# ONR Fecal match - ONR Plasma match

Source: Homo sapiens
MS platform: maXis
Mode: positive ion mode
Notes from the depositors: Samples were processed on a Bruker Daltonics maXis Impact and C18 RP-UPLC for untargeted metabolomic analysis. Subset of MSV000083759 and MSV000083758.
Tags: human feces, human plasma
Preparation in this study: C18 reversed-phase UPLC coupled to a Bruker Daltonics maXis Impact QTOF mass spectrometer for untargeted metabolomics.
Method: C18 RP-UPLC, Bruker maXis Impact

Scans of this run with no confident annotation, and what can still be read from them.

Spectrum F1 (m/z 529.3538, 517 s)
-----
(319.2254;100)
(529.3529;85) (precursor)
(233.1153;65) (C12H18NaO3+)
(527.3372;20)
(320.2305;16)
(323.2545;15) (C18H36NaO3+)
(321.2476;11) (C20H33O3+)
(234.1166;10)
(209.1211;8)
(527.4004;8)
(283.2603;7)
(247.2384;7)
(107.0844;6)
(197.0804;6)
(135.1233;6)
(251.1295;6)
(325.2149;6) (C20H30NaO2+)
(93.0689;5)
(164.0787;5)
-----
Tentative composition C30H50NaO6+. This scan alone may not settle the call. Estimated probability 0.77.

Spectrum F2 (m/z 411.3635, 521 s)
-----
(147.1176;100) (C11H15+)
(95.0867;88) (C7H11+)
(175.1478;70) (C13H19+)
(135.1160;54) (C10H15+)
(203.1820;54) (C15H23+)
(161.1332;50) (C12H17+)
(189.1643;49) (C14H21+)
(149.1328;45) (C11H17+)
(133.1021;45) (C10H13+)
(107.0871;43) (C8H11+)
(393.3530;43) (C29H45+ (H2O lost))
(121.1028;39) (C9H13+)
(123.1161;37) (C9H15+)
(109.1011;32) (C8H13+)
(119.0858;32) (C9H11+)
(81.0700;27) (C6H9+)
(187.1492;23) (C14H19+)
(243.2101;22) (C18H27+)
(159.1201;22)
(173.1321;21) (C13H17+)
(163.1472;19) (C12H19+)
(131.0850;17) (C10H11+)
(97.0997;17)
(204.1869;17)
(205.1908;16)
(215.1792;16) (C16H23+)
(145.1021;16) (C11H13+)
(80.9483;16)
(299.2718;15) (C22H35+)
(97.0681;15)
(339.3064;15) (C25H39+ (C4H8O lost))
(411.3626;15) (precursor)
(160.1237;14)
(176.1506;14)
(409.3025;14)
(229.1966;14) (C17H25+)
-----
Composition C29H47O+; not identified further. This scan alone may not settle the call. Estimated probability 0.98.

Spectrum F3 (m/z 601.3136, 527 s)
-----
(601.3134;100) (precursor)
(315.0978;49)
(259.0355;20)
(545.2496;20) (C24H43NaO10P+ (C4H8 lost))
(527.2397;17) (C24H41NaO9P+ (C4H10O lost))
(499.2444;16)
(179.0685;15) (C8H12NaO3+)
(471.1776;11) (C20H33NaO9P+)
(316.0999;7)
(501.2578;6)
(528.2452;5)
(500.2491;5)
(546.2557;5)
(443.1828;4) (C19H33NaO8P+)
(472.1804;3)
(159.0195;3)
(213.0290;3) (C7H11NaO4P+)
(215.0462;2)
(427.3588;2) (C27H48NaO2+)
(180.0733;2)
(371.1195;2)
(231.0370;2)
(260.0355;2)
(427.1844;2) (C19H33NaO7P+)
(177.0297;2)
(489.1945;2)
(599.4131;2)
(397.1071;1)
(399.1943;1)
(241.0268;1)
(387.1163;1)
(317.0991;1)
(473.1808;1)
(444.1926;1)
(401.2100;1)
(428.3654;1)
-----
Likely formula C28H51O10P ([M+Na]+, ion C28H51NaO10P+). This scan alone may not settle the call. Estimated probability 0.79.

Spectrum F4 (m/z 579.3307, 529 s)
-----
(262.9965;100)
(180.9906;55) (C4H6O6P+)
(235.0018;40)
(244.9854;31) (C8H6O7P+)
(577.4078;31)
(216.9902;18) (C7H6O6P+)
(162.9807;17) (C4H4O5P+)
(319.0606;14)
(219.0076;12)
(237.0530;9)
(576.4083;7)
(291.0632;7)
(236.0056;7)
(449.1971;6) (C20H34O9P+)
(199.0004;5) (C4H8O7P+)
(152.9949;5) (C3H6O5P+)
(375.1226;5)
(393.1334;4) (C16H26O9P+)
(181.9953;4)
(577.3248;4)
(191.0103;4)
(145.0044;4)
(275.0666;3)
(263.9971;3)
(221.1160;3)
(338.0704;3)
(220.0108;2)
(323.1461;2)
(81.0695;2)
(173.1278;2)
(137.0969;2)
(217.9930;2)
(99.0812;2)
(394.1337;2)
(238.0573;2)
(125.0962;2)
-----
Tentative composition C28H52O10P+. Estimated probability 0.67.

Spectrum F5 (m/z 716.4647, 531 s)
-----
(716.4632;100) (precursor)
(283.2644;6) (C18H35O2+)
(713.4496;3)
(227.1290;3) (C12H19O4+)
(714.4713;3)
(171.1002;3)
(714.3908;2)
(397.2192;2)
(401.2298;2)
(525.3736;2)
(228.1410;1)
(417.2358;1) (C17H37O11+)
(89.0596;1) (C4H9O2+)
(415.2388;1) (C18H39O8S+)
(133.0861;1) (C6H13O3+)
(695.4614;1)
(333.1909;1)
(124.0915;1)
(125.0997;1)
(672.4370;1) (C32H66NO11S+ (C2H4O lost))
-----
Tentative composition C34H70NO12S+. This scan alone may not settle the call. Estimated probability 0.68.

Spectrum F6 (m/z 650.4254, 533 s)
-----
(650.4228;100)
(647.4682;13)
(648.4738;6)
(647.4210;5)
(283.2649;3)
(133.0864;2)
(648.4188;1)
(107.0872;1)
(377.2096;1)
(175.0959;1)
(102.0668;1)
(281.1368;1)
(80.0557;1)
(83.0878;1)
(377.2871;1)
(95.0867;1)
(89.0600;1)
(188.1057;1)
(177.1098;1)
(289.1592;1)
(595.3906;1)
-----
By mass alone: 107.0872 C8H11+, 83.0878 C6H11+.

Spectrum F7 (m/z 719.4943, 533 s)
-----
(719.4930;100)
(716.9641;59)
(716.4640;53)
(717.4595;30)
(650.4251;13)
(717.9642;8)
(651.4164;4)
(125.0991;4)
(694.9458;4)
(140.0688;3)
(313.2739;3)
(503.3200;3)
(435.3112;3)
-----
Tentative composition C36H72NaO12+.

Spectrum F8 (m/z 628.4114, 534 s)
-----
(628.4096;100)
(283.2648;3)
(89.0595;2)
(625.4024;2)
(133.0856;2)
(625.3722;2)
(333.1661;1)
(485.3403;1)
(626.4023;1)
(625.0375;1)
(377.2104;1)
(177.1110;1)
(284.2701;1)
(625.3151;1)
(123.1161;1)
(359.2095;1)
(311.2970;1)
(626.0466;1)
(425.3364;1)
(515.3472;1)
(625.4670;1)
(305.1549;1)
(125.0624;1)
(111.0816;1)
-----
Losses from the precursor: C8H13NO5 to 425.3364. By mass alone: 89.0595 C4H9O2+. Often a marker: 89.0595 (polyethylene glycol unit); isomers are possible.
